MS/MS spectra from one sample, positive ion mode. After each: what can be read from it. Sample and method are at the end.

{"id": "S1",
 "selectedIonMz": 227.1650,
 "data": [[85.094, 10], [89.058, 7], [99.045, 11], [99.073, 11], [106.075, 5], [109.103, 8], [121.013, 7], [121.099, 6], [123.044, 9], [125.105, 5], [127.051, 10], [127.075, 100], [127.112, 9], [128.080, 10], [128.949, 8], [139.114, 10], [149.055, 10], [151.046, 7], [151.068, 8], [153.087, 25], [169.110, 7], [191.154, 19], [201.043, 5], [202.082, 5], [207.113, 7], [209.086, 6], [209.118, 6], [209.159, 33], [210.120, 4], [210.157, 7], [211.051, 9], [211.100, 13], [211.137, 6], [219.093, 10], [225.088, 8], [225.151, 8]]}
Ion formula probably C13H23O3+. This scan alone may not settle the call. Some main peaks are unassigned, so the spectrum may be mixed. RT = 212 s

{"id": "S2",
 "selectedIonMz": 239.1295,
 "data": [[95.088, 18], [100.049, 20], [105.034, 32, "C7H5O+ loss of C6H14O3"], [117.091, 45, "C6H13O2+ loss of C7H6O2"], [123.045, 15, "C7H7O2+ loss of C6H12O2"], [154.990, 14], [163.075, 100, "C10H11O2+ loss of C3H8O2"], [163.172, 5], [164.055, 22], [179.106, 14, "C11H15O2+ loss of C2H4O2"], [181.128, 7], [183.080, 12], [187.107, 15], [196.997, 15], [197.107, 15], [223.131, 36]]}
Ion C13H19O4+, likely [M+H]+ of C13H18O4; structure open. Class: Benzene and substituted derivatives. This scan alone may not settle the call. Confidence 0.82. RT = 221 s

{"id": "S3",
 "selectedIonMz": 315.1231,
 "data": [[105.030, 9], [107.050, 12, "C7H7O+"], [133.066, 4], [143.088, 3], [149.058, 100, "C9H9O2+ loss of C9H10O3"], [150.063, 16], [156.007, 3], [166.990, 3], [173.090, 3], [200.138, 3]]}
Likely Diethylene glycol dibenzoate, O=C(OCCOCCOC(=O)c1ccccc1)c1ccccc1 (C18H18O5, [M+H]+). This scan alone may not settle the call. Confidence 0.87. RT = 221 s.
Possible structures for C18H18O5 [M+H]+ (probability): Diethylene glycol dibenzoate, O=C(OCCOCCOC(=O)c1ccccc1)c1ccccc1 87% | other 13%

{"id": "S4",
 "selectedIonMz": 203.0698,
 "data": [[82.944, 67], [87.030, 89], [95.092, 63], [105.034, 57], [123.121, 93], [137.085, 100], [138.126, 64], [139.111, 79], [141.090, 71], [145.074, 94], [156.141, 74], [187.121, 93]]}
Ion formula probably C10H12NaO3+. This ion alone may not settle the call. Some main peaks are unassigned, so the spectrum may be mixed. RT = 213 s

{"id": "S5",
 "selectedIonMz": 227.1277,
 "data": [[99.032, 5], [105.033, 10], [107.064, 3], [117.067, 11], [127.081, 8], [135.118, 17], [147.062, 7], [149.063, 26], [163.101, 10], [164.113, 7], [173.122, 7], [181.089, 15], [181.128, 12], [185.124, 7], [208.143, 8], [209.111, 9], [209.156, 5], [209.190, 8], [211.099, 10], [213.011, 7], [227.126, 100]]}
Ion formula C12H19O4+; adduct and structure open. This scan alone may not settle the call. RT = 220 s

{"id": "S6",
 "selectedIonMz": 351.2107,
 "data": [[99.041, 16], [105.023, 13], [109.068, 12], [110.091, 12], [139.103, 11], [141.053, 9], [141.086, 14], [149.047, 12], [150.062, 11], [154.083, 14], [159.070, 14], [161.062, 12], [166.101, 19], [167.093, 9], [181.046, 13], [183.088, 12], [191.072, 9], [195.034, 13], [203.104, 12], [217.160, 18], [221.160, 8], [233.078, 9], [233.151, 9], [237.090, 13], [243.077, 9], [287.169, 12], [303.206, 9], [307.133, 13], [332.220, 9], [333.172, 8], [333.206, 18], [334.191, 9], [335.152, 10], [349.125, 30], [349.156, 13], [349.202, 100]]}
Ion formula probably C18H32NaO5+. This scan alone may not settle the call. RT = 219 s

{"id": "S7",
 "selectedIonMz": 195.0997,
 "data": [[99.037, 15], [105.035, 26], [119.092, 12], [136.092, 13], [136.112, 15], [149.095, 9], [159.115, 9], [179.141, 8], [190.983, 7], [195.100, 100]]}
Ion formula probably C11H15O3+. This scan alone may not settle the call. RT = 214 s

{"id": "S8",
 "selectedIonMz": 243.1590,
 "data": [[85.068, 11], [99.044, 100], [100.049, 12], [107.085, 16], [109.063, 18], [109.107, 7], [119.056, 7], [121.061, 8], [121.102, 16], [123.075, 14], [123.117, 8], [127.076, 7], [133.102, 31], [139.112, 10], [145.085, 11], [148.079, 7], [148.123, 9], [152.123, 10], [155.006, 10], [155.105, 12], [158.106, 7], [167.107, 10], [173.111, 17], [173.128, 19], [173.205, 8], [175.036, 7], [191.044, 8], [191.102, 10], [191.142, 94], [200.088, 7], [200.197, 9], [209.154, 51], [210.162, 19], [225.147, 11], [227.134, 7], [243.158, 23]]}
Ion formula probably C13H23O4+. This scan alone may not settle the call. RT = 222 s

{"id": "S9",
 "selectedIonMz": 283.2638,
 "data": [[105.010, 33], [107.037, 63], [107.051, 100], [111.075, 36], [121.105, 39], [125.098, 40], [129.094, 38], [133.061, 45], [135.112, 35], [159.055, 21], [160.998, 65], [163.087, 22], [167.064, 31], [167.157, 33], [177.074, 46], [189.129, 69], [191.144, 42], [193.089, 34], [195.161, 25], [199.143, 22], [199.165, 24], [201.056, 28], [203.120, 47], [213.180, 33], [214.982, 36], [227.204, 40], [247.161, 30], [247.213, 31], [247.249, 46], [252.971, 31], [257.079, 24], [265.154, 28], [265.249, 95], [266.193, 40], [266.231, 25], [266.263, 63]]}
Ion formula probably C18H35O2+. Some main peaks are unassigned, so the spectrum may be mixed. RT = 221 s

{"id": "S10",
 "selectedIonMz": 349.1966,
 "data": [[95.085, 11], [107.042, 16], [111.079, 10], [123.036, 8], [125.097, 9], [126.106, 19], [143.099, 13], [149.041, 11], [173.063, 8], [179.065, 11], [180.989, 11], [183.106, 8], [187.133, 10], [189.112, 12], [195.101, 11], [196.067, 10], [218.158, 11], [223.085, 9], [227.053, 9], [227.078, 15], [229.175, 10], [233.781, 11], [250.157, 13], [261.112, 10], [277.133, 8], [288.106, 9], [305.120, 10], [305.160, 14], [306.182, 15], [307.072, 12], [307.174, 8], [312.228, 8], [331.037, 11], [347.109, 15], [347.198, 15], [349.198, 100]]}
Ion formula probably C18H30NaO5+. This spectrum alone may not be enough to confirm it. RT = 221 s

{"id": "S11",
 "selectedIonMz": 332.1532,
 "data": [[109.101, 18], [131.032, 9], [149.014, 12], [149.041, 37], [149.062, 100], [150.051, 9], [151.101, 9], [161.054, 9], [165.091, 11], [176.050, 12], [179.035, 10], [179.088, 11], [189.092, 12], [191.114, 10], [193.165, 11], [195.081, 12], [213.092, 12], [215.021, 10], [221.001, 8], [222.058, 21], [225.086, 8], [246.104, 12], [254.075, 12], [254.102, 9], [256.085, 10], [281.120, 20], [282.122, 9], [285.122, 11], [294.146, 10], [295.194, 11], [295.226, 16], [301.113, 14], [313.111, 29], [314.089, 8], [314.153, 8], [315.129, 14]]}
Precursor loses NH3 to 315.129, CH5N to 301.113. RT = 210 s

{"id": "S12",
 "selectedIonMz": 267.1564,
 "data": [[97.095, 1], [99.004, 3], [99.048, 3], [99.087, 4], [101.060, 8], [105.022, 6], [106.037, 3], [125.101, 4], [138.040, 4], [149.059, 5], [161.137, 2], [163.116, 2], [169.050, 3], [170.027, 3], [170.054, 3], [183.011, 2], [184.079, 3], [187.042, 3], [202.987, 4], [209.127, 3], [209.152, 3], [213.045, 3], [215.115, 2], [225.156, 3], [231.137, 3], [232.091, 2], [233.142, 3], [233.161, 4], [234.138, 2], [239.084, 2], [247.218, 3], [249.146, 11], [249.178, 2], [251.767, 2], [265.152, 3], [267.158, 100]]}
Ion formula C15H23O4+; adduct and structure open. This scan alone may not settle the call. RT = 216 s

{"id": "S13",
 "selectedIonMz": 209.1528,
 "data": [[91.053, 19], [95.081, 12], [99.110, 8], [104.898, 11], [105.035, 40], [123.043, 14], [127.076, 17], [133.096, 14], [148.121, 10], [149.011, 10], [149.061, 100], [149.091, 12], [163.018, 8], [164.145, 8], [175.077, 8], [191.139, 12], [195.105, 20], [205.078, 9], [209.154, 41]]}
Ion formula probably C13H21O2+. This scan alone may not settle the call. RT = 219 s

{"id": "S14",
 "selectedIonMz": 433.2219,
 "data": [[81.034, 8, "C5H5O+"], [107.046, 18], [132.056, 9], [167.086, 8, "C13H11+"], [171.058, 8], [173.136, 9], [186.067, 9], [187.072, 16], [187.104, 8], [189.118, 8], [203.070, 22, "C12H11O3+"], [213.102, 8], [213.136, 12], [221.091, 7], [223.059, 8, "C11H11O5+"], [223.095, 16, "C12H15O4+"], [225.146, 11], [231.114, 8], [233.050, 8], [233.082, 26, "C13H13O4+"], [249.109, 9], [251.128, 7, "C14H19O4+ loss of C10H14O3"], [283.169, 8, "C19H23O2+ loss of C5H10O5"], [287.141, 13, "C21H19O+ loss of C3H14O6"], [307.110, 19], [307.167, 100, "C21H23O2+ loss of C3H10O5"], [308.172, 19], [349.066, 7], [349.182, 36, "C23H25O3+ loss of CH8O4"], [350.156, 8], [350.189, 10], [361.179, 27, "C24H25O3+ loss of H8O4"], [362.155, 8], [362.187, 14], [379.194, 18, "C24H27O4+ loss of 3 H2O"], [413.227, 8]]}
Ion C24H33O7+, likely [M+H]+ of C24H32O7; structure open. This scan alone may not settle the call. Confidence 0.93. RT = 216 s

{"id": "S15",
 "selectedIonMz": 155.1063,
 "data": [[85.025, 3], [91.061, 1], [93.069, 6, "C7H9+ loss of C2H6O2"], [94.075, 2], [95.044, 2], [95.056, 2], [95.087, 25, "C7H11+ loss of C2H4O2"], [96.090, 7], [97.102, 2, "C7H13+ loss of C2H2O2"], [99.035, 1], [99.082, 3, "C6H11O+ loss of C3H4O"], [101.060, 2, "C5H9O2+ loss of C4H6"], [105.020, 2], [107.085, 2, "C8H11+ loss of CH4O2"], [108.961, 2], [109.102, 23, "C8H13+ loss of CH2O2"], [110.103, 2], [113.060, 3, "C6H9O2+ loss of C3H6"], [114.081, 1], [119.084, 7], [125.102, 2], [127.106, 2], [131.976, 2], [137.055, 2], [137.093, 21], [138.098, 3], [155.106, 100, "C9H15O2+ precursor"]]}
Ion C9H15O2+, likely [M+H]+ of C9H14O2; structure open. Class: Lactones. This scan alone may not settle the call. Confidence 0.89. RT = 212 s.
Possible structures for C9H14O2 [M+H]+ (probability): 5-pent-1-enyloxolan-2-one, CCCC=CC1CCC(=O)O1 14% | 5-(3-methylbut-1-enyl)oxolan-2-one, CC(C)C=CC1CCC(=O)O1 3% | other 83%

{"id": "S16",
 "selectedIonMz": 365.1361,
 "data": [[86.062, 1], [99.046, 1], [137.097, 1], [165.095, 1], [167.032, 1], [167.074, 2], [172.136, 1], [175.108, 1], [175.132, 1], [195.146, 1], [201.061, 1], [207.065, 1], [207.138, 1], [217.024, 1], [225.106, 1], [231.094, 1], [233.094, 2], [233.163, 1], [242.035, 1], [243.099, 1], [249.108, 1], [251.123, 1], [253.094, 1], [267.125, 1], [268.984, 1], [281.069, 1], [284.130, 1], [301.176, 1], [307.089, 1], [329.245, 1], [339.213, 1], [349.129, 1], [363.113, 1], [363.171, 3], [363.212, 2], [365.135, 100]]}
Precursor loses C5H8O4 to 233.094. Low-mass fragments fit 86.062 C4H8NO+. RT = 220 s

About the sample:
Sample origin: Homo sapiens
Instrument: maXis
Study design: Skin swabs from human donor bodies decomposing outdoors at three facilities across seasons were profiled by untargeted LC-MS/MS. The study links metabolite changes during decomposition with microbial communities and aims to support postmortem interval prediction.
Treatment: decomposition of donor body outdoors
Extract: 80% methanol
Clinical group: deceased
Method: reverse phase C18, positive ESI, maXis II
Material: skin swab
Study: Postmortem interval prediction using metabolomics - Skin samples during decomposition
